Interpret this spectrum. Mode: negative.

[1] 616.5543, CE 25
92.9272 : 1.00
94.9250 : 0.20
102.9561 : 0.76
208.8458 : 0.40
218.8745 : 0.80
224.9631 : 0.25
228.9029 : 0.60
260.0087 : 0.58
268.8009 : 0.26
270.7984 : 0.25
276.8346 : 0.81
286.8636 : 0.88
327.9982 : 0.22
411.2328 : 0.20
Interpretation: Reads as inorganic or metal-containing ion. Estimated probability 0.80. It comes off at 0.8 min.

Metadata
Sample origin: Homo sapiens
Instrument: ABI Sciex 6600 TripleTOF
Study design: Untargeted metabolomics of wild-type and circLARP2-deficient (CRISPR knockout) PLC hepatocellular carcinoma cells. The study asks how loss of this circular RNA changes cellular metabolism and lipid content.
Genotype: circLARP2 knockout
Strain: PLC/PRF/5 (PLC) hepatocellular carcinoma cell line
Material: Cultured cells
This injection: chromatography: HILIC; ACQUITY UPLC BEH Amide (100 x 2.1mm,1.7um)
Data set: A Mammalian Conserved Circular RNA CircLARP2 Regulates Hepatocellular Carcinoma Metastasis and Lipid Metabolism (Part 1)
